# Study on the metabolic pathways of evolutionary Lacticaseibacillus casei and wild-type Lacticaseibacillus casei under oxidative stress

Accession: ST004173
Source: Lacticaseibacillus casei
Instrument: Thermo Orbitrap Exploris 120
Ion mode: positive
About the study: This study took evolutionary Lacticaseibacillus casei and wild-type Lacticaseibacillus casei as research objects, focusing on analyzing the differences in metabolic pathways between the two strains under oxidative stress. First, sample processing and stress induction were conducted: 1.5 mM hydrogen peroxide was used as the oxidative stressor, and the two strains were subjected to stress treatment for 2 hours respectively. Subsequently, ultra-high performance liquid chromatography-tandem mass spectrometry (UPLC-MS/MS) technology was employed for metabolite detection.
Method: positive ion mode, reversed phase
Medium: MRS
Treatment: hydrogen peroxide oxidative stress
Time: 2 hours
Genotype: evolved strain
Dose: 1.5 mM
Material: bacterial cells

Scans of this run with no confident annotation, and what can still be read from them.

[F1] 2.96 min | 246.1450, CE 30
86.096 100 C5H12N+ (C5H8N2O4 lost)
87.055 27 C3H7N2O+ (C7H13NO3 lost)
115.050 26 C4H7N2O2+ (C6H13NO2 lost)
120.081 4 C8H10N+ (C2H10N2O4 lost)
132.102 72 C6H14NO2+ (C4H6N2O2 lost)
143.118 17 C7H15N2O+ (C3H5NO3 lost)
189.123 30 C8H17N2O3+ (C2H3NO lost)
201.123 6 C9H17N2O3+ (CH3NO lost)
Interpretation: Tentatively Gly-Gly-Leu, CC(C)CC(NC(=O)CNC(=O)CN)C(=O)O or a related isomer (C10H19N3O4, [M+H]+). Likely class: Carboxylic acids and derivatives.
Possible structures for C10H19N3O4 [M+H]+ (probability): Gly-Gly-Leu, CC(C)CC(NC(=O)CNC(=O)CN)C(=O)O: 0.62; Gly-Gly-Ile, CCC(C)C(NC(=O)CNC(=O)CN)C(=O)O: 0.04; something else: 0.34

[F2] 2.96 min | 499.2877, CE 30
70.065 59 C4H8N+
72.081 21 C4H10N+
84.044 4 C4H6NO+
84.081 8 C5H10N+
86.060 8 C4H8NO+
86.096 12 C5H12N+
101.071 13 C4H9N2O+
127.087 40 C6H11N2O+
129.102 9 C6H13N2O+
130.050 6 C5H8NO3+
147.076 32 C5H11N2O3+
155.081 79 C7H11N2O2+
157.097 12 C7H13N2O2+
171.149 21 C9H19N2O+
199.144 9 C10H19N2O2+
227.102 4 C10H15N2O4+
244.129 100 C10H18N3O4+
283.140 4 C12H19N4O4+
284.124 11 C12H18N3O5+
301.151 94 C12H21N4O5+ (C10H18N2O2 lost)
325.150 4 C14H21N4O5+ (C8H18N2O2 lost)
400.218 6 C17H30N5O6+ (C5H9NO lost)
Interpretation: Likely formula C22H38N6O7 ([M+H]+, ion C22H39N6O7+). Likely class: Polypeptides. This scan alone may not settle the call.
Possible structures for C22H38N6O7 [M+H]+ (probability): CC(C)C(N)C(=O)NC(C(=O)NCC(=O)N1CCCC1C(=O)NC(CCC(N)=O)C(=O)O)C(C)C (in silico): 0.14; something else: 0.86

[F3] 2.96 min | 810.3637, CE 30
86.060 6 C4H8NO+
155.082 4
171.076 16 C7H11N2O3+
187.108 6 C8H15N2O3+
244.129 3
268.129 10 C12H18N3O4+
284.124 5 C12H18N3O5+
325.151 3
357.179 16 C16H21N8O2+
381.177 5 C17H25N4O6+
438.199 15
454.230 100
455.233 4
511.251 8 C22H35N6O8+
624.299 50
625.300 3
Interpretation: Likely formula C34H51N9O14 ([M+H]+, ion C34H52N9O14+).
Possible structures for C34H51N9O14 [M+H]+ (probability): CC(NC(=O)C1CCCN1C(=O)CNC(=O)C1CC(O)CN1C(=O)C1CCCN1C(=O)CNC(=O)C1CC(O)CN1C(=O)C(CCC(=O)O)NC(=O)CN)C(=O)O (in silico): 0.14; something else: 0.86
